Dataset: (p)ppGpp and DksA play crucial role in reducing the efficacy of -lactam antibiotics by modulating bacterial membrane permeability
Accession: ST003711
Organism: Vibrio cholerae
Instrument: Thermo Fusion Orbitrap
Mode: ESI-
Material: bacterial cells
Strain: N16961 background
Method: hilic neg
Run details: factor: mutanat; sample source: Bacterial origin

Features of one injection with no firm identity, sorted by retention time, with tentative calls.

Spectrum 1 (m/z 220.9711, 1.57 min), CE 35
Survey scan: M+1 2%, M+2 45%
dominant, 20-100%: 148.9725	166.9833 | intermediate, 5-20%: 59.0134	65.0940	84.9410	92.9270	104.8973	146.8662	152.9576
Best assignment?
Likely inorganic or metal-containing ion. A better scan would help confirm this.

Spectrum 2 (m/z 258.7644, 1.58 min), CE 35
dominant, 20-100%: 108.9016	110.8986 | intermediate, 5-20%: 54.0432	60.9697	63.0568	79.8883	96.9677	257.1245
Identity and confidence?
Likely inorganic or metal-containing ion.

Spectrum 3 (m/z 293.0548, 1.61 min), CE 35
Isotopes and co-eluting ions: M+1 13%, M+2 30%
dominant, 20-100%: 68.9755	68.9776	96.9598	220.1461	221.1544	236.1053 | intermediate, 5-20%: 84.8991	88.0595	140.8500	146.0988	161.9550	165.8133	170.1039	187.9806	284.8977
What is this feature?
Ion formula probably C10H14ClN2O6-. A better scan would help confirm this. Some main peaks are unassigned, so the spectrum may be mixed.

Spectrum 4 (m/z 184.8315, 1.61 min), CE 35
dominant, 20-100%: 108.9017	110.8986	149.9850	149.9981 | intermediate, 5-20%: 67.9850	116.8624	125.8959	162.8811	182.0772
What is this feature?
Likely inorganic or metal-containing ion.

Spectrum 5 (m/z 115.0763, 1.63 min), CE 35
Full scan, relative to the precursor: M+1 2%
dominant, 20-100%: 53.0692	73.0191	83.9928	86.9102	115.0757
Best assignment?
Ion formula probably C6H11O2-. A better scan would help confirm this. Some main peaks are unassigned, so the spectrum may be mixed.

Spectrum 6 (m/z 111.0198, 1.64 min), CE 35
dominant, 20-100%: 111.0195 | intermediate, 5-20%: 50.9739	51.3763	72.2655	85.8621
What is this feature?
Ion formula C4H3N2O2-; adduct and structure open. A better scan would help confirm this. The spectrum may be mixed.

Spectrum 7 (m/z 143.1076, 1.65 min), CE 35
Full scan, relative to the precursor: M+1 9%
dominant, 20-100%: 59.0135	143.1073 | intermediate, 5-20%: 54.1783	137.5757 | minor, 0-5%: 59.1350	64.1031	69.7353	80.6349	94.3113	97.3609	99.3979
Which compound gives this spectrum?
Ion formula C8H15O2-; adduct and structure open. A better scan would help confirm this.

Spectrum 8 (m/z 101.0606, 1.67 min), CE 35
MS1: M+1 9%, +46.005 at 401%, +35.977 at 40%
dominant, 20-100%: 59.0136 [C2H3O2-]	101.0604 [C5H9O2- precursor] | intermediate, 5-20%: 62.9452	74.9817
What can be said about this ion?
Ion formula probably C5H9O2-.

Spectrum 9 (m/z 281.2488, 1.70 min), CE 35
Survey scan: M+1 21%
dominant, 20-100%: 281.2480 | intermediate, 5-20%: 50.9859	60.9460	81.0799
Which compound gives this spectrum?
Ion formula probably C18H33O2-. A better scan would help confirm this.

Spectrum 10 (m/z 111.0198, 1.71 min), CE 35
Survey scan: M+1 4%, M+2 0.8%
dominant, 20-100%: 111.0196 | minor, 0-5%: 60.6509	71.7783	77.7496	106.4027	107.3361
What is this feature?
Ion formula C4H3N2O2-; adduct and structure open. A better scan would help confirm this.

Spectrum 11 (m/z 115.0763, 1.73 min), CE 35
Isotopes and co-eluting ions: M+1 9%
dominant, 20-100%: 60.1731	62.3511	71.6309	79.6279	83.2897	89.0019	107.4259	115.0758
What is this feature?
Ion formula probably C6H11O2-. A better scan would help confirm this. Some main peaks are unassigned, so the spectrum may be mixed.

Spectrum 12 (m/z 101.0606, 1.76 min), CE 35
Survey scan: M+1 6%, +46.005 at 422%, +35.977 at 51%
dominant, 20-100%: 59.0135 [C2H3O2-]	101.0601 [C5H9O2- precursor] | intermediate, 5-20%: 52.5026	55.2574	74.7386	75.8555	85.8701
Best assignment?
Ion formula C5H9O2-; adduct and structure open. A better scan would help confirm this.

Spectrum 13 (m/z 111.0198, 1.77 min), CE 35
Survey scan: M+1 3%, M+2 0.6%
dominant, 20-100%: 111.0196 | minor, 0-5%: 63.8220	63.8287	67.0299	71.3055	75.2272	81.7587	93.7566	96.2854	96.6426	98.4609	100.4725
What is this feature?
Ion formula C4H3N2O2-; adduct and structure open. A better scan would help confirm this.

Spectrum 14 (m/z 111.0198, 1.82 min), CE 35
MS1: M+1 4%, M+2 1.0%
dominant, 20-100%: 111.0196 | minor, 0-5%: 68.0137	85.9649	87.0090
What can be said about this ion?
Ion formula C4H3N2O2-; adduct and structure open. A better scan would help confirm this.

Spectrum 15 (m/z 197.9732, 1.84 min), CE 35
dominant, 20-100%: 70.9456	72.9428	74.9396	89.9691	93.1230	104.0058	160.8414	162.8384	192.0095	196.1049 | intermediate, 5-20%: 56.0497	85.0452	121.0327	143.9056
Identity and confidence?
Likely inorganic or metal-containing ion.
